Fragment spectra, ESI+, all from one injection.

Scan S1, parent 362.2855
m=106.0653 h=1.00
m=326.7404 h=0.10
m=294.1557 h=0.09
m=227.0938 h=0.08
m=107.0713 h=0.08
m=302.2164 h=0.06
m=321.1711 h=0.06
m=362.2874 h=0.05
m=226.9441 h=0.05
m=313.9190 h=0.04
Formula candidates: C26H36N+ (score 0.12, explains 32%). By mass alone: 106.0653 C7H8N+. RT 12.7 min.

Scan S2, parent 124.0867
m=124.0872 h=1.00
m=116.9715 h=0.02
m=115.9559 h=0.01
Tentative composition C6H10N3+. This scan alone may not settle the call. RT 12.7 min.

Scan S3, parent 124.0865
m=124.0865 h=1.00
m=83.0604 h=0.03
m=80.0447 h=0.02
Ion formula C6H10N3+; adduct and structure open. This scan alone may not settle the call. RT 12.7 min.
Annotated peaks: 83.0604 = C4H7N2+ (loss of C2H3N) | 124.0865 = C6H10N3+ (precursor)

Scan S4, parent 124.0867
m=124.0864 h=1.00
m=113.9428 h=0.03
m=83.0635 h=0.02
Ion formula C6H10N3+; adduct and structure open. This scan alone may not settle the call. RT 12.7 min.

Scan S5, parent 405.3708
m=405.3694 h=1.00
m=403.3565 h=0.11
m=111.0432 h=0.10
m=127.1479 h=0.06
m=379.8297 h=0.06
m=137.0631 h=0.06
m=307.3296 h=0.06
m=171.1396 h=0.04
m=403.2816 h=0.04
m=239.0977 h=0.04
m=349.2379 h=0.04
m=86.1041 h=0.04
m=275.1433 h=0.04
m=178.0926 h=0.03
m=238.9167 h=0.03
Formula candidates: C27H49O2+ (score 0.13, explains 28%). By mass alone: 127.1479 C9H19+. RT 12.8 min.

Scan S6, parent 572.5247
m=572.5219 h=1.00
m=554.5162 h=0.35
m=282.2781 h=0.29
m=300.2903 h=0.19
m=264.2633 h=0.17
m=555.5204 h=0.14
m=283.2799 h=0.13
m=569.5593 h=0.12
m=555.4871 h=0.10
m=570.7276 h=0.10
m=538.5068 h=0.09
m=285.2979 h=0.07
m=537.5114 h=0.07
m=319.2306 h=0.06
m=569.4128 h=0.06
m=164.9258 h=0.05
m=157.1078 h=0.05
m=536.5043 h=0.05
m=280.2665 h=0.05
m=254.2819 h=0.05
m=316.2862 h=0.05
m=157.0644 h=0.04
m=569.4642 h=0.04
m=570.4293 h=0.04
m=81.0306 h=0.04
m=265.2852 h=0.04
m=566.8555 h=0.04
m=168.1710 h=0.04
Probably Cer 34:0;O4, C34H69NO5, as [M+H]+. RT 12.8 min.

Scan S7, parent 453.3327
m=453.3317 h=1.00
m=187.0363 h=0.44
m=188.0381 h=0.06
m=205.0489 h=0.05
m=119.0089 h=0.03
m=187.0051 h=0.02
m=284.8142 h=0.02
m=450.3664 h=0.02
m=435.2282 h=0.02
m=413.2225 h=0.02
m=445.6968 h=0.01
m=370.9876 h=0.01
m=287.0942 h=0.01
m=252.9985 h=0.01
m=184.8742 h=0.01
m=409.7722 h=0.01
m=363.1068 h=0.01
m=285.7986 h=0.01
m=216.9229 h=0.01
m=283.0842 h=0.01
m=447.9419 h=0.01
Formula candidates: C23H50O6P+ (score 0.10, explains 36%). RT 12.8 min.

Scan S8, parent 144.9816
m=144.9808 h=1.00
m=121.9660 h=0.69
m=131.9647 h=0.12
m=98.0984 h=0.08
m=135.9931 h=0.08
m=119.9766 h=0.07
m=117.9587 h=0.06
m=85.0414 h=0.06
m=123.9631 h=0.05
Reads as inorganic or metal-containing ion. RT 13.0 min.

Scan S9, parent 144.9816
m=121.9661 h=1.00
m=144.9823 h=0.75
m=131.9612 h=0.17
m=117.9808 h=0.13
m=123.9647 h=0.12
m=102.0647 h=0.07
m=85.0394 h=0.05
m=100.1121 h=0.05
Reads as inorganic or metal-containing ion. RT 13.0 min.

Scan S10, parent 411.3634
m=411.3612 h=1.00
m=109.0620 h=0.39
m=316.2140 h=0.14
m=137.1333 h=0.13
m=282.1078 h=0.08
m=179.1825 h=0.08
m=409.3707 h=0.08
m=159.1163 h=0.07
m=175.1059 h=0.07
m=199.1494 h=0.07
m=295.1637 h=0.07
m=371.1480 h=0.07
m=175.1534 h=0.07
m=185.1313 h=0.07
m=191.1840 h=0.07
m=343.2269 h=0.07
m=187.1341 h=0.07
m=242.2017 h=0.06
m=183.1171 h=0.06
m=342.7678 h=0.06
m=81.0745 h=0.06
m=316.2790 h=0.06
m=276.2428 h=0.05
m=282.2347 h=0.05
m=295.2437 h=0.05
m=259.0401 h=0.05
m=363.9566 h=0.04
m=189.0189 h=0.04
Tentative composition C29H47O+. This scan alone may not settle the call. RT 13.1 min.

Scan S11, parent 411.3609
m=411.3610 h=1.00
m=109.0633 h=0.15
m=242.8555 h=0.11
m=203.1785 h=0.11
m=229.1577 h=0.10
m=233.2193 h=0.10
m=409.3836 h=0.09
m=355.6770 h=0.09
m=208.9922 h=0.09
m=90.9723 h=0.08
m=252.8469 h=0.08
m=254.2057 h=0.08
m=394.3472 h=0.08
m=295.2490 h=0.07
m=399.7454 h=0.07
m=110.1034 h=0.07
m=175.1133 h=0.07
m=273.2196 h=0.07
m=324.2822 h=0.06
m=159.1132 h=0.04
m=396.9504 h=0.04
Tentative composition C29H47O+. This scan alone may not settle the call. RT 13.1 min.

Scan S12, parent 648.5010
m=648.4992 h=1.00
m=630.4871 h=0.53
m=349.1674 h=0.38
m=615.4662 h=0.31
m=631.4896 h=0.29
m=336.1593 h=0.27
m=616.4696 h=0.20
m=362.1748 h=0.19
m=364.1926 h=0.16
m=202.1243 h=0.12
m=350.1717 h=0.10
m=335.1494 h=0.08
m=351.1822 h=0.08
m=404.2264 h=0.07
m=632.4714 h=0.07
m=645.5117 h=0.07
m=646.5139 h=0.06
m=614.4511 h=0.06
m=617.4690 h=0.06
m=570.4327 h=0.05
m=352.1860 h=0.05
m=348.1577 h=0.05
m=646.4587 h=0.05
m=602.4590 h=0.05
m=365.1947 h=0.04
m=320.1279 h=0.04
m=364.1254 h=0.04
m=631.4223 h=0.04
Tentative composition C42H66NO4+. RT 13.1 min.
Annotated peaks: 320.1279 = C20H18NO3+ | 336.1593 = C21H22NO3+ | 348.1577 = C22H22NO3+ | 349.1674 = C22H23NO3+• | 351.1822 = C22H25NO3+• | 364.1926 = C23H26NO3+ | 570.4327 = C39H56NO2+ (loss of C3H10O2) | 602.4590 = C40H60NO3+ (loss of C2H6O) | 615.4662 = C41H61NO3+• | 616.4696 = C41H62NO3+ (loss of CH4O) | 630.4871 = C42H64NO3+ (loss of H2O) | 648.4992 = C42H66NO4+ (precursor)

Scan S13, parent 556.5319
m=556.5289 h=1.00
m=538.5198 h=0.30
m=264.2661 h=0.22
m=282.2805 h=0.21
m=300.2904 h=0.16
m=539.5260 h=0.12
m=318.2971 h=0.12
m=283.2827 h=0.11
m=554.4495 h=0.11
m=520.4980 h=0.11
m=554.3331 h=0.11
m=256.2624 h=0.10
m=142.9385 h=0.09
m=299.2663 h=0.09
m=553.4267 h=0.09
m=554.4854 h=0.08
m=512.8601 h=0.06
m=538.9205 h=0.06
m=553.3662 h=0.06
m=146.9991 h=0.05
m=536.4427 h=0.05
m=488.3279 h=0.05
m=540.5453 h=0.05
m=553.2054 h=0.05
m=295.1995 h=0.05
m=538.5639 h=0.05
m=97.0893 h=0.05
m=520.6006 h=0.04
Probably Cer 34:0;O3, C34H69NO4, as [M+H]+. RT 13.2 min.

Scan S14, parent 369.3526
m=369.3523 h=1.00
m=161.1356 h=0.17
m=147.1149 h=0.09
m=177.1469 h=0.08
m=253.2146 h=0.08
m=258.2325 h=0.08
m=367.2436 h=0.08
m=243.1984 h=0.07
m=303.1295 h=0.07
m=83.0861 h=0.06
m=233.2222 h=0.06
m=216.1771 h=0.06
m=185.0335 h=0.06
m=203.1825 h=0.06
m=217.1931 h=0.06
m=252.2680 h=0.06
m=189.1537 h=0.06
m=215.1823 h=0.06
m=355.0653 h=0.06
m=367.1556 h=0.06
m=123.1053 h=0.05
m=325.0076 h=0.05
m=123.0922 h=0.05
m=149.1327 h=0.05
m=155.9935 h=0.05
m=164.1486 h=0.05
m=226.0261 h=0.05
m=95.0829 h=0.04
Tentative composition C27H45+. This scan alone may not settle the call. RT 13.2 min.

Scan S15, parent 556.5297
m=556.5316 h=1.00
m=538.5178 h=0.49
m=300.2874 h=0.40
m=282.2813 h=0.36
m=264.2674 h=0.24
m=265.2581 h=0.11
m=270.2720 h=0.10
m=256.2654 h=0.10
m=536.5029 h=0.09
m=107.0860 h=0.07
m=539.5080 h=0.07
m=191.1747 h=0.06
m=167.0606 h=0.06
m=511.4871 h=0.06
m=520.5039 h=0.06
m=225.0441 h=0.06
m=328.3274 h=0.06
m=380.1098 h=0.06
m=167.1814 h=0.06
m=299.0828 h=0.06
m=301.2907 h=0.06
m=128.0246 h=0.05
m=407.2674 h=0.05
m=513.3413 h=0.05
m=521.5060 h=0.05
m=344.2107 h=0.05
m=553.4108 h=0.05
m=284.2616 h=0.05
Tentatively the lipid Cer 34:0;O3 (C34H69NO4, [M+H]+). RT 13.2 min.

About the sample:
Species: Mus musculus
Acquired on: maXis
Preparation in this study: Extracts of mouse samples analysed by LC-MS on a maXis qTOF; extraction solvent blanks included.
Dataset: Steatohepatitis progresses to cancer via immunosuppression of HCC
